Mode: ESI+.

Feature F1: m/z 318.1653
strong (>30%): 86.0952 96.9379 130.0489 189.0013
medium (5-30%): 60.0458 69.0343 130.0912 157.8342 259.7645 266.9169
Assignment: Low-mass fragments fit 130.0489 C5H8NO3+, 69.0343 C4H5O+. It comes off at 6.5 min.

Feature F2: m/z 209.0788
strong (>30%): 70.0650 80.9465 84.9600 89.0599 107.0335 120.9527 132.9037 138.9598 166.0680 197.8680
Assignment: Low-mass fragments fit 107.0335 C3H7O4+, 89.0599 C4H9O2+, 70.0650 C4H8N+. It comes off at 6.6 min.

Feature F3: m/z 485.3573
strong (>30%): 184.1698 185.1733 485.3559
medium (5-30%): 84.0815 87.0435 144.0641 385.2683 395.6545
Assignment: Low-mass fragments fit 87.0435 C4H7O2+, 84.0815 C5H10N+. It comes off at 6.6 min.

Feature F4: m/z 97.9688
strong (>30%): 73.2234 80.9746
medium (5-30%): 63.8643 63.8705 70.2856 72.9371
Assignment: Reads as inorganic or metal-containing ion. A better scan would help confirm this. It comes off at 6.6 min.

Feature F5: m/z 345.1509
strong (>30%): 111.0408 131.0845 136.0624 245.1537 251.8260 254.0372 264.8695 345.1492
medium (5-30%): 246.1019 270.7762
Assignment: Low-mass fragments fit 131.0845 C10H11+. It comes off at 6.8 min.

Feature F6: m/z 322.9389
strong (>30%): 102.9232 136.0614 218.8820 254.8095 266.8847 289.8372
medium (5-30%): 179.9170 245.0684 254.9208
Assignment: Reads as inorganic or metal-containing ion. It comes off at 6.8 min.

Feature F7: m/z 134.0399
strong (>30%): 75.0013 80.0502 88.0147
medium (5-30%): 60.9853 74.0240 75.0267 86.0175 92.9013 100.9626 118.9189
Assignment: Unassigned. It comes off at 7.0 min.

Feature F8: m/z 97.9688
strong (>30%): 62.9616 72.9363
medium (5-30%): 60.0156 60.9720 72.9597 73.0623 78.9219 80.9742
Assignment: Reads as inorganic or metal-containing ion. It comes off at 7.1 min.

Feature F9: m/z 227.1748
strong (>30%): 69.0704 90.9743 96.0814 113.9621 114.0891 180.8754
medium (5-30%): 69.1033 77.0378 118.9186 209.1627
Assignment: Best ion formula, uncertain: C12H23N2O2+. Some main peaks are unassigned, so the spectrum may be mixed. It comes off at 7.2 min.

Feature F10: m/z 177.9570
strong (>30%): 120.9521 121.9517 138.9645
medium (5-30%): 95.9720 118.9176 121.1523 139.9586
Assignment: Reads as inorganic or metal-containing ion. It comes off at 7.3 min.

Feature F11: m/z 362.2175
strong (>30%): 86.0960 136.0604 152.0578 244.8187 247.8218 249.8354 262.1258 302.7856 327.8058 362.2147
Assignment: Low-mass fragments fit 86.0960 C5H12N+. It comes off at 7.3 min.

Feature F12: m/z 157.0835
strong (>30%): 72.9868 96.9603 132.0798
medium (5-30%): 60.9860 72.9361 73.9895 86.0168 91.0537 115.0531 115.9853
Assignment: Not annotated. It comes off at 7.5 min.

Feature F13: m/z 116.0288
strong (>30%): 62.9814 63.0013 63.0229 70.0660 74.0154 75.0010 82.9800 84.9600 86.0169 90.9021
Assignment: Unknown. It comes off at 7.5 min.

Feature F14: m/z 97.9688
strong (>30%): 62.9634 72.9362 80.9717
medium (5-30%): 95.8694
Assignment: Reads as inorganic or metal-containing ion. A better scan would help confirm this. It comes off at 7.6 min.

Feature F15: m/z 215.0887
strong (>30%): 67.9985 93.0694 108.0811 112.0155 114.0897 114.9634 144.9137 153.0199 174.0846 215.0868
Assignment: Low-mass fragments fit 108.0811 C7H10N+. It comes off at 7.6 min.

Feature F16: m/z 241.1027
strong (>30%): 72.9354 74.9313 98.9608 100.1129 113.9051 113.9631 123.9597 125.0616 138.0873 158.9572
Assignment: Low-mass fragments fit 100.1129 C6H14N+. It comes off at 7.7 min.

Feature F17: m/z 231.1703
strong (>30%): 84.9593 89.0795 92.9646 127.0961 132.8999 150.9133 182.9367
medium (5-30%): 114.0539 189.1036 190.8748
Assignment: Best ion formula, uncertain: C11H23N2O3+. A better scan would help confirm this. Some main peaks are unassigned, so the spectrum may be mixed. It comes off at 7.8 min.

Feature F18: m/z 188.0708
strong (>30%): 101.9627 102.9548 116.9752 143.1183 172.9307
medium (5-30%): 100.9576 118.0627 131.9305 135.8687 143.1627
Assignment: Best ion formula, uncertain: C11H10NO2+. Another ion of the same compound would help confirm this. Some main peaks are unassigned, so the spectrum may be mixed. It comes off at 7.8 min.

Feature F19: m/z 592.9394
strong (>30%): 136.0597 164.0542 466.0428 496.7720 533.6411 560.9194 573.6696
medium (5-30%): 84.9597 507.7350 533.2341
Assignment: Reads as inorganic or metal-containing ion. It comes off at 7.8 min.

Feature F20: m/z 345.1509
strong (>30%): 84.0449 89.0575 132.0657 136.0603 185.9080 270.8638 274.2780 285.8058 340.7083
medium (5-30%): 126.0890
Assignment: Low-mass fragments fit 132.0657 C5H10NO3+, 84.0449 C4H6NO+. It comes off at 8.0 min.

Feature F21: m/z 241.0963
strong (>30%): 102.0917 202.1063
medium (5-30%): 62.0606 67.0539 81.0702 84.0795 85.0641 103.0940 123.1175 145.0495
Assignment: Low-mass fragments fit 102.0917 C5H12NO+, 81.0702 C6H9+, 67.0539 C5H7+, 62.0606 C2H8NO+. It comes off at 8.1 min.

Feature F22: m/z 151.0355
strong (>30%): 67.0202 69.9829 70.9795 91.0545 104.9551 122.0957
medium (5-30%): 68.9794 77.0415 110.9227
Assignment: No annotation. It comes off at 8.1 min.

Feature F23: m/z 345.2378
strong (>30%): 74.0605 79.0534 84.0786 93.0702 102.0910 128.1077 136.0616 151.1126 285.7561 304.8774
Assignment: Low-mass fragments fit 128.1077 C7H14NO+, 93.0702 C7H9+, 79.0534 C6H7+, 74.0605 C3H8NO+. It comes off at 8.1 min.

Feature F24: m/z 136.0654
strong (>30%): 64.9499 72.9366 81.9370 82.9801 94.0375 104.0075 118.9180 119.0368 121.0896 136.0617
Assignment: No annotation. It comes off at 8.3 min.

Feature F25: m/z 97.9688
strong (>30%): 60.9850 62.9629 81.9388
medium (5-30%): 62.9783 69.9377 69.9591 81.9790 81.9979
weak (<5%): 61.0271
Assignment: Reads as inorganic or metal-containing ion. It comes off at 8.6 min.

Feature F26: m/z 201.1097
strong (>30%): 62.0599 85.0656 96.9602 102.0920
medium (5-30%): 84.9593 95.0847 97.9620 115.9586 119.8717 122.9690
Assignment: Low-mass fragments fit 95.0847 C7H11+, 62.0599 C2H8NO+. It comes off at 8.6 min.

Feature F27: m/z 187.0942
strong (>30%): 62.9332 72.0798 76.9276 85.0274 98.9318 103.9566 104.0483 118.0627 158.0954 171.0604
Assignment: Low-mass fragments fit 85.0274 C4H5O2+. It comes off at 8.9 min.

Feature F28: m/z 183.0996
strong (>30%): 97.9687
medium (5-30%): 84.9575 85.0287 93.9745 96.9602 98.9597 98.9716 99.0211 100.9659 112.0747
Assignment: Reads as inorganic or metal-containing ion. It comes off at 8.9 min.

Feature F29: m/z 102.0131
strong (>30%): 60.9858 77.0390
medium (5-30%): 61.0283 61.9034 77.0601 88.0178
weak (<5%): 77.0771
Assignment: Reads as inorganic or metal-containing ion. A better scan would help confirm this. It comes off at 9.0 min.

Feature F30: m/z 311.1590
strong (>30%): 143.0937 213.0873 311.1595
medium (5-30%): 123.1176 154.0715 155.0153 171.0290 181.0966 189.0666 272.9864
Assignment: Candidate ion formulas, none certain: C15H23N2O5+ (44% of fragment height). The first would be C15H22N2O5 as [M+H]+. Under C15H23N2O5+: fragments: 213.0873 C9H13N2O4+, 181.0966 C9H13N2O2+, 171.0290 C7H7O5+, 154.0715 C4H12NO5+, 123.1176 C9H15+. It comes off at 9.0 min.

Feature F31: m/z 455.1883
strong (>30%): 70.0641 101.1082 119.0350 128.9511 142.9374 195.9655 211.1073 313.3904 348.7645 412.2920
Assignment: Low-mass fragments fit 70.0641 C4H8N+. It comes off at 9.1 min.

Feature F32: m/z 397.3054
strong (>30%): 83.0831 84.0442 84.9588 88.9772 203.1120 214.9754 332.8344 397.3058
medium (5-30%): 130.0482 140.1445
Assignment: Best ion formula, uncertain: C22H41N2O4+. Some main peaks are unassigned, so the spectrum may be mixed. It comes off at 9.1 min.

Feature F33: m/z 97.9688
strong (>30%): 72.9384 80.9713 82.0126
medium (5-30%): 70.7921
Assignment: Reads as inorganic or metal-containing ion. It comes off at 9.1 min.

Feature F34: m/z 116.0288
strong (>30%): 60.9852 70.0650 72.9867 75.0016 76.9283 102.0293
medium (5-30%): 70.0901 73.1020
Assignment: Not annotated. It comes off at 9.1 min.

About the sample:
Organism: Homo sapiens
MS platform: 6540 Q-TOF LC/MS
Treatment: IL-12/IL-18 cytokines
Time: 16 h
Material: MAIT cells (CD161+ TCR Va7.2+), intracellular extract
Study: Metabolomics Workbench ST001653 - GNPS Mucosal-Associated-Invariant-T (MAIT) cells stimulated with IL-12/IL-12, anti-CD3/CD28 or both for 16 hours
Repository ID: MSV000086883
